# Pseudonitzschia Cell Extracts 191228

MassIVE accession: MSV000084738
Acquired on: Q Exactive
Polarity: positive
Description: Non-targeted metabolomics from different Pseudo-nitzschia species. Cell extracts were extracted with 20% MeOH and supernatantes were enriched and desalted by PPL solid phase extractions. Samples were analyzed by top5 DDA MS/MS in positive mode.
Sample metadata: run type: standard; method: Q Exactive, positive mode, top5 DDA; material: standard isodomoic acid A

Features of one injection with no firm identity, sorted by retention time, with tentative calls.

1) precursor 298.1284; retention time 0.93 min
**Main peaks** 80.0499 [C5H6N+], 109.0650 [C7H9O+], 119.0860 [C9H11+], 126.0551 [C6H8NO2+], 192.1019 [C11H14NO2+], 198.0757 [C9H12NO4+], 234.1124 [C13H16NO3+], 252.1228 [C13H18NO4+], 280.1177, 298.1283 [C14H20NO6+ (precursor)]
C14H20NO6+; most likely C14H19NO6 as [M+H]+. No structure assigned. Class: Carboxylic acids and derivatives. Confidence 0.82.

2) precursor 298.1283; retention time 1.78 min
**Main peaks** 80.0500 [C5H6N+], 109.0651 [C7H9O+], 126.0551 [C6H8NO2+], 135.0803 [C9H11O+], 150.0914 [C9H12NO+], 152.0706 [C8H10NO2+], 198.0763 [C9H12NO4+], 234.1123 [C13H16NO3+], 280.1178 [C14H18NO5+], 298.1282 [C14H20NO6+ (precursor)]
C14H20NO6+; most likely C14H19NO6 as [M+H]+. No structure assigned. Class: Carboxylic acids and derivatives. Confidence 0.74.
Chance of each structure for C14H19NO6 [M+H]+: CC(=CC=CCC(=O)O)C1CNC(C(=O)O)C1CC(=O)O (0.36); none of these (0.64)

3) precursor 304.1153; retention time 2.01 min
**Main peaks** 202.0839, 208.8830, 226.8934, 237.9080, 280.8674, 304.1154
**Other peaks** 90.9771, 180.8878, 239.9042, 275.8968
Composition C14H19NNaO5+; not identified further. This ion alone may not settle the call.

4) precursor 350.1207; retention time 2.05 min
**Main peaks** 90.9773, 288.1207 [C14H19NNaO4+], 332.1106 [C15H19NNaO6+], 350.1211 [C15H21NNaO7+ (precursor)]
**Other peaks** 104.0859, 250.0704, 281.9037, 306.1315 [C14H21NNaO5+]
Ion formula probably C15H21NNaO7+. Confidence 0.56.

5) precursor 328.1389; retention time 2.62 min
**Main peaks** 159.0802 [C11H11O+], 173.0960 [C12H13O+], 200.1073 [C13H14NO+], 201.0909 [C13H13O2+], 219.1015 [C13H15O3+], 246.1124 [C14H16NO3+], 264.1231 [C14H18NO4+], 292.1176, 310.1284, 328.1386 [C15H22NO7+ (precursor)]
C15H22NO7+; most likely C15H21NO7 as [M+H]+. No structure assigned. Class: Carboxylic acids and derivatives. Confidence 0.95.

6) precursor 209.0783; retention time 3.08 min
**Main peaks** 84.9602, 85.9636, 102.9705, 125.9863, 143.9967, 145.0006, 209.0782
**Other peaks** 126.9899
Composition C9H14NaO4+; not identified further. This ion alone may not settle the call. Some main peaks are unassigned, so the spectrum may be mixed.

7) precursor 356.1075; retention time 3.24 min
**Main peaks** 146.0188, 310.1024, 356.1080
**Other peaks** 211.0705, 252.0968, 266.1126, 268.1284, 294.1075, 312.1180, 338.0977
Losses from the precursor: CO2 to 312.1180, CH2O2 to 310.1024.

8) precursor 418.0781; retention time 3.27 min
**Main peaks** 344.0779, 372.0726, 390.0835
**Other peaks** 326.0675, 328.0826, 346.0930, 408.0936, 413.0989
Losses from the precursor: CO to 390.0835, C2H2O3 to 344.0779. Tentative formulas, best first: C20H20NO5S2+ (score 0.52, explains 80%). If right, neutral C20H19NO5S2, [M+H]+. Under C20H20NO5S2+: assigned ions: 390.0835 C19H20NO4S2+, 372.0726 C19H18NO3S2+, 346.0930 C18H20NO2S2+, 344.0779 C18H18NO2S2+, 328.0826 C18H18NOS2+, 326.0675 C18H16NOS2+.

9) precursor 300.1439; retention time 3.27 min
**Main peaks** 190.1227 [C12H16NO+], 218.1175 [C13H16NO2+], 236.1281 [C13H18NO3+], 254.1385 [C13H20NO4+], 264.1229 [C14H18NO4+], 282.1335 [C14H20NO5+], 300.1441 [C14H22NO6+ (precursor)]
**Other peaks** 173.0961 [C12H13O+], 201.0909 [C13H13O2+], 208.1332 [C12H18NO2+]
C14H22NO6+; most likely C14H21NO6 as [M+H]+. No structure assigned. Confidence 0.81.

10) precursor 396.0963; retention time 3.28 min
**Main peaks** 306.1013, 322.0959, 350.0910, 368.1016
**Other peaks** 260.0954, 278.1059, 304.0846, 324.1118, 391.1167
Losses from the precursor: CO to 368.1016, CH2O2 to 350.0910, C2H2O3 to 322.0959. Tentative formulas, best first: C14H22NO10S+ (score 0.21, explains 74%).

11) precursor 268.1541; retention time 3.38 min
**Main peaks** 154.0862 [C8H12NO2+], 156.1018 [C8H14NO2+], 232.1335 [C14H18NO2+], 250.1436 [C14H20NO3+], 268.1542 [C14H22NO4+ (precursor)]
**Other peaks** 90.9771, 149.0965 [C10H13O+], 175.1118 [C12H15O+], 203.1067 [C13H15O2+], 221.1170 [C13H17O3+]
C14H22NO4+; most likely C14H21NO4 as [M+H]+. No structure assigned. Confidence 0.70.
Chance of each structure for C14H21NO4 [M+H]+: CC(=CCC=C(C)C1CNCC1CC(=O)O)C(=O)O (in silico) (0.11); azacyclopentadecane-4,7,10,13-tetrone, O=C1CCNCCC(=O)CCC(=O)CCC(=O)CC1 (0.03); none of these (0.86)

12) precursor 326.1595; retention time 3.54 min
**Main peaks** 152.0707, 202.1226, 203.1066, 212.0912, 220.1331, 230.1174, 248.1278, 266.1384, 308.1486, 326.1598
C16H24NO6+; most likely C16H23NO6 as [M+H]+. No structure assigned.

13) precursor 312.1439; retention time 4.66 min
**Main peaks** 152.0706 [C8H10NO2+], 198.0760 [C9H12NO4+], 202.1225 [C13H16NO+], 203.1065 [C13H15O2+], 230.1176 [C14H16NO2+], 248.1280 [C14H18NO3+], 266.1387 [C14H20NO4+], 276.1230 [C15H18NO4+], 294.1336 [C15H20NO5+], 312.1440 [C15H22NO6+ (precursor)]
[M+H]+ of C15H21NO6; a weak lead is Domoic acid, CC(=CC=CC(C)C(=O)O)C1CNC(C(=O)O)C1CC(=O)O or something close to it. Confidence 0.57.
Chance of each structure for C15H21NO6 [M+H]+: Domoic acid, CC(=CC=CC(C)C(=O)O)C1CNC(C(=O)O)C1CC(=O)O (0.46); none of these (0.54)

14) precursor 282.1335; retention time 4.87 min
**Main peaks** 150.0550 [C8H8NO2+], 161.0960 [C11H13O+], 175.1118 [C12H15O+], 189.0910 [C12H13O2+], 203.1067 [C13H15O2+], 217.0860 [C13H13O3+], 218.1176 [C13H16NO2+], 236.1280 [C13H18NO3+], 246.1124 [C14H16NO3+], 264.1229 [C14H18NO4+]
C14H20NO5+; most likely C14H19NO5 as [M+H]+. No structure assigned. Confidence 0.85.

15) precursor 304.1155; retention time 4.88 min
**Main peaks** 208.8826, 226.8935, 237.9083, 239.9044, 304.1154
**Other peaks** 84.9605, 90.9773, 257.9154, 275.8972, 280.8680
Composition C14H19NNaO5+; not identified further. This ion alone may not settle the call.

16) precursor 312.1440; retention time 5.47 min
**Main peaks** 152.0705 [C8H10NO2+], 198.0761 [C9H12NO4+], 202.1229 [C13H16NO+], 203.1068 [C13H15O2+], 230.1174 [C14H16NO2+], 248.1280 [C14H18NO3+], 266.1385 [C14H20NO4+], 276.1234 [C15H18NO4+], 294.1331, 312.1440 [C15H22NO6+ (precursor)]
[M+H]+ of C15H21NO6; a weak lead is Domoic acid, CC(=CC=CC(C)C(=O)O)C1CNC(C(=O)O)C1CC(=O)O or something close to it. Confidence 0.57.
Chance of each structure for C15H21NO6 [M+H]+: Domoic acid, CC(=CC=CC(C)C(=O)O)C1CNC(C(=O)O)C1CC(=O)O (0.46); none of these (0.54)

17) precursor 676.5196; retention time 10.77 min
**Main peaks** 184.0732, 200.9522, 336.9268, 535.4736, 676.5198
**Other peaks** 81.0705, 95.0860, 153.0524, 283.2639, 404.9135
Ion formula probably C33H74NO12+. This ion alone may not settle the call.

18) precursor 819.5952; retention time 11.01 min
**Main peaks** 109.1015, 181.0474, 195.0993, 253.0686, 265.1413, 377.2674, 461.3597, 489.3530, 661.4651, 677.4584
Not annotated.

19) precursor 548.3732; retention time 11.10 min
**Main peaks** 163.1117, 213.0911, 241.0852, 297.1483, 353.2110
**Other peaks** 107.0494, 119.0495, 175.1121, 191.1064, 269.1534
Unknown.

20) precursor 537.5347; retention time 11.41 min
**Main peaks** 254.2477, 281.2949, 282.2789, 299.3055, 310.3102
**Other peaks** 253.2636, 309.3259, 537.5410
Composition C34H69N2O2+; not identified further.

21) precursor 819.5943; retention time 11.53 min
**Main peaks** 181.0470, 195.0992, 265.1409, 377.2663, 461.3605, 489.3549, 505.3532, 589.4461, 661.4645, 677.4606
Not annotated.

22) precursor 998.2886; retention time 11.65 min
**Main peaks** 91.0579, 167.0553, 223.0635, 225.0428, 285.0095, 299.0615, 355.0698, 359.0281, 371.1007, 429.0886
Likely siloxane background ion. Confidence 0.95.

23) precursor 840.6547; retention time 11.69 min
**Main peaks** 81.0705 [C6H9+], 83.0862 [C6H11+], 95.0860 [C7H11+], 97.1017 [C7H13+], 109.1015 [C8H13+], 155.1062 [C9H15O2+], 173.1173 [C9H17O3+], 271.1539 [C14H23O5+], 383.2424, 493.3889 [C30H53O5+]
C48H90NO10+; most likely C48H86O10 as [M+NH4]+. No structure assigned. Confidence 0.76.

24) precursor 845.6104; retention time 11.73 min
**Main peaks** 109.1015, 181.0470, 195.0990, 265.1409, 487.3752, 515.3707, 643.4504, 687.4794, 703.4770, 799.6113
Ion formula probably C48H86NaO10+. This ion alone may not settle the call.

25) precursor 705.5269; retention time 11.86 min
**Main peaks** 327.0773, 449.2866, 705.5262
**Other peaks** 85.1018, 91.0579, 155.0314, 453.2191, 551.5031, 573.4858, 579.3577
Ion formula probably C40H74NaO8+. This ion alone may not settle the call.

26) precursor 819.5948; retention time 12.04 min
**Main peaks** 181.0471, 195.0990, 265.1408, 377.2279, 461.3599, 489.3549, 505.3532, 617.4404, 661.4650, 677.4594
No confident match or formula.

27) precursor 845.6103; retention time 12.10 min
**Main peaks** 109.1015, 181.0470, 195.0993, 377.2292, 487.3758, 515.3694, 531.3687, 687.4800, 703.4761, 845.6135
Ion formula probably C48H86NaO10+. This ion alone may not settle the call.

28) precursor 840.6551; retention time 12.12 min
**Main peaks** 81.0705 [C6H9+], 83.0861 [C6H11+], 95.0859 [C7H11+], 97.1016 [C7H13+], 109.1015 [C8H13+], 125.0962 [C8H13O+], 155.1065 [C9H15O2+], 173.1173 [C9H17O3+], 383.2426, 493.3887 [C30H53O5+]
C48H90NO10+; most likely C48H86O10 as [M+NH4]+. No structure assigned. Confidence 0.76.

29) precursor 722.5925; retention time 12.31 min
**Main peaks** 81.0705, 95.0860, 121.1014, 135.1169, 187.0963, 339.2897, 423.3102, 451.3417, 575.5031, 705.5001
Not annotated.

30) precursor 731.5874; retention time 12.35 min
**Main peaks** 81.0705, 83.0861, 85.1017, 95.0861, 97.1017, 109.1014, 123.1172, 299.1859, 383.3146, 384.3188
Unknown.

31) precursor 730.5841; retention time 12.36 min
**Main peaks** 81.0704 [C6H9+], 83.0860 [C6H11+], 85.1018 [C6H13+], 95.0859 [C7H11+], 97.1016 [C7H13+], 109.1015 [C8H13+], 227.1276 [C12H19O4+], 299.1855 [C16H27O5+], 383.3154, 467.3714
Ion formula probably C41H80NO9+. This ion alone may not settle the call. Confidence 0.53.

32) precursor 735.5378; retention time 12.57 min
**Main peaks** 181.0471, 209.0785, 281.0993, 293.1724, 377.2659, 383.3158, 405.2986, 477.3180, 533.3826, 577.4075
Unassigned.

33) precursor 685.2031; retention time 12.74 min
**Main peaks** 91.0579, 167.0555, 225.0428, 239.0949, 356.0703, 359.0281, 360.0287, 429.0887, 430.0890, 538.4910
Unassigned.

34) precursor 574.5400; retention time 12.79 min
**Main peaks** 255.2317 [C16H31O2+], 269.2473 [C17H33O2+], 283.2629 [C18H35O2+]
C34H72NO5+; most likely C34H68O5 as [M+NH4]+. No structure assigned. Class: Fatty Acyls. Confidence 0.76.
Chance of each structure for C34H68O5 [M+NH4]+: 2-[2-(2-tetradecoxyethoxy)ethoxy]ethyl tetradecanoate, CCCCCCCCCCCCCCOCCOCCOCCOC(=O)CCCCCCCCCCCCC (0.22); 2-[2-(2-dodecoxyethoxy)ethoxy]ethyl hexadecanoate, CCCCCCCCCCCCCCCC(=O)OCCOCCOCCOCCCCCCCCCCCC (0.13); CCCCCCCCCCCCCCCCCCCCCCCCCCCC(=O)OCCOCCOCCO (in silico) (0.09); none of these (0.56)
